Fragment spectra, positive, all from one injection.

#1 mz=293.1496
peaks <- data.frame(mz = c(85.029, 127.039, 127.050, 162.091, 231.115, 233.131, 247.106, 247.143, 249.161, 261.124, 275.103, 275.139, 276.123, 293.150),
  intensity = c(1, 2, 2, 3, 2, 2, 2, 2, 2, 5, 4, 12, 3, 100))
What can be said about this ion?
The ion is C15H21N2O4+. Possibly formed in the source. Eluted at 213 s.

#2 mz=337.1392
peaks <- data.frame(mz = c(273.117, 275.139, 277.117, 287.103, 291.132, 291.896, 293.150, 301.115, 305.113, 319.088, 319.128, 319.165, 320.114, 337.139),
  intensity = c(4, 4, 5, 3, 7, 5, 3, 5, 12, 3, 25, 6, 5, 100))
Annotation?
The ion is C16H21N2O6+. Eluted at 202 s.

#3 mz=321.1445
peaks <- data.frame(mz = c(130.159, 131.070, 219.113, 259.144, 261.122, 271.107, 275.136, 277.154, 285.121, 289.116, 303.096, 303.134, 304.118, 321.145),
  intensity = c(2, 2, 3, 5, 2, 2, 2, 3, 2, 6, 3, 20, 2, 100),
  label = c(NA, "C6H11O3+", "C12H15N2O2+", "C15H19N2O2+ (loss of CH2O3)", NA, NA, NA, "C15H21N2O3+ (loss of CO2)", NA, NA, NA, "C16H19N2O4+ (loss of H2O)", "C16H18NO5+ (loss of NH3)", "precursor"))
Annotation?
Ion C16H21N2O5+, likely [M+H]+ of C16H20N2O5; structure open. Confidence 0.79. Eluted at 212 s.

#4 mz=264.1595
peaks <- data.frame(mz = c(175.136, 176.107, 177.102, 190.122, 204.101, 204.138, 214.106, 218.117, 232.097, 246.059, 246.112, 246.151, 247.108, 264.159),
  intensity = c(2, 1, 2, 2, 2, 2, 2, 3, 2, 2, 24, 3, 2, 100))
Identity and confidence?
Ion formula probably C15H22NO3+. This spectrum alone may not be enough to confirm it. Eluted at 209 s.

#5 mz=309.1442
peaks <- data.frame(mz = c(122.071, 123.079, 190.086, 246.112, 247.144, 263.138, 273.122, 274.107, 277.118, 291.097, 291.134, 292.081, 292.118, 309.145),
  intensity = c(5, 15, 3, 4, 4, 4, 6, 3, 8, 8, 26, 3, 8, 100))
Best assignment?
The ion is C15H21N2O5+. Eluted at 201 s.

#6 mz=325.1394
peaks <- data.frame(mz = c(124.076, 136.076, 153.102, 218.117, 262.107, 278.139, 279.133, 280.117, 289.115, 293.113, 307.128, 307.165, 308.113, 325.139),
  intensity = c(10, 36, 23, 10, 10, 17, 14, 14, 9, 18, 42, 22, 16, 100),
  label = c("C7H10NO+", "C8H10NO+", "C8H13N2O+", "C13H16NO2+", "C14H16NO4+ (loss of CH5NO2)", NA, NA, NA, NA, "C14H17N2O5+ (loss of CH4O)", NA, NA, "C15H18NO6+ (loss of NH3)", "precursor"))
Best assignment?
The ion is C15H21N2O6+. Confidence 0.99. Eluted at 212 s.

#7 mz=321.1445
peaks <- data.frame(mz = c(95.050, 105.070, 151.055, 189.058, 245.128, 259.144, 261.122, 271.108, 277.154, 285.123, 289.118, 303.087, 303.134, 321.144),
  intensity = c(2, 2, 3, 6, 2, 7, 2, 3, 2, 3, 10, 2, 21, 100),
  label = c("C6H7O+", "C8H9+", "C12H7+", NA, "C14H17N2O2+ (loss of C2H4O3)", "C15H19N2O2+ (loss of CH2O3)", NA, "C15H15N2O3+ (loss of CH6O2)", NA, "C16H17N2O3+ (loss of 2 H2O)", "C15H17N2O4+ (loss of CH4O)", NA, "C16H19N2O4+ (loss of H2O)", "precursor"))
Identity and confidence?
Ion formula probably C16H21N2O5+. A better scan would help confirm this. Confidence 0.89. Eluted at 219 s.

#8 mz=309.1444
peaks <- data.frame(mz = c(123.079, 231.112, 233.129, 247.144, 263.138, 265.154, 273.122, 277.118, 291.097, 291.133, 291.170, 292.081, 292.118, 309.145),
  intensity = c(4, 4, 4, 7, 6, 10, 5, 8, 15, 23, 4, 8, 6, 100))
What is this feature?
Ion formula probably C15H21N2O5+. Eluted at 215 s.

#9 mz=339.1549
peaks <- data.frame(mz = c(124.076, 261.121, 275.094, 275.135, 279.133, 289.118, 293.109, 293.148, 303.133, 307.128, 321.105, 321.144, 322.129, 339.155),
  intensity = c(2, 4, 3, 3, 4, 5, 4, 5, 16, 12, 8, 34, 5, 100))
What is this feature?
The ion is C16H23N2O6+. Eluted at 216 s.

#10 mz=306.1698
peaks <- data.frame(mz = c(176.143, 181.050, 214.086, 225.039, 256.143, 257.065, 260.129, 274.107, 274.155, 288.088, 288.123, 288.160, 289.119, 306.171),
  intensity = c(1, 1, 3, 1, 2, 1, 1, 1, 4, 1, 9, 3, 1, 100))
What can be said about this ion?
Ion formula probably C17H24NO4+. Eluted at 217 s.

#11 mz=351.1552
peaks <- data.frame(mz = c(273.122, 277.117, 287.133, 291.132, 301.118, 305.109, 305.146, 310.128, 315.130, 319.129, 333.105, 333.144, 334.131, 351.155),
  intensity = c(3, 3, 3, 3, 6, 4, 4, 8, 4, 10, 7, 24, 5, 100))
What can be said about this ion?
Ion formula probably C17H23N2O6+. Eluted at 212 s.

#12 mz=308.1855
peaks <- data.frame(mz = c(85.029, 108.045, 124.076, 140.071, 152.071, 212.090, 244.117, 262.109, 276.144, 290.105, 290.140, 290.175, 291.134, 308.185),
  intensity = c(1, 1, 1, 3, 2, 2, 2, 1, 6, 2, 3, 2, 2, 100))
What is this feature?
Ion formula probably C17H26NO4+. This spectrum alone may not be enough to confirm it. Eluted at 214 s.

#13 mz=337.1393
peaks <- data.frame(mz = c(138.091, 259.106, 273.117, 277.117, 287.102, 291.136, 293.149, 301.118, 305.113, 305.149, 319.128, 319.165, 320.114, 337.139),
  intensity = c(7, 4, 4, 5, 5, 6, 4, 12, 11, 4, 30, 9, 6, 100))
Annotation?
The ion is C16H21N2O6+. Eluted at 214 s.

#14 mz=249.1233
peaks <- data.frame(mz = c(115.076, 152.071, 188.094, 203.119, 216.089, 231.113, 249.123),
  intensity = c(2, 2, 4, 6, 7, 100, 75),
  label = c(NA, NA, NA, "C12H15N2O+ (loss of CH2O2)", NA, "C13H15N2O2+ (loss of H2O)", "precursor"))
Identity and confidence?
Ion C13H17N2O3+, likely [M+H]+ of C13H16N2O3; structure open. Confidence 0.74. Eluted at 206 s.
Possible structures for C13H16N2O3 [M+H]+ (probability): CC1=C(N2CC2)C(=O)C(CCO)=C(N2CC2)C1=O: 0.07; Cc1c(CO)c2c(n1C)C(=O)C=C(N(C)C)C2=O: 0.07; not listed: 0.86

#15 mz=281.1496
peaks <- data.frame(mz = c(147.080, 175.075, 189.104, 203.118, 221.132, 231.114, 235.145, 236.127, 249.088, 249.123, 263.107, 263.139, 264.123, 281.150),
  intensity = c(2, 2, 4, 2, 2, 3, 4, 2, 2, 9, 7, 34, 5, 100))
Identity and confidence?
The ion is C14H21N2O4+. Eluted at 215 s.

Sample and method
Source given for the study: Microbiota
Mass spectrometer: Q Exactive
Run details: material: coral reef dissolved organic matter; method: Q Exactive
Dataset: 190325 TX CU18 MCSMAC MeOH H20 FA
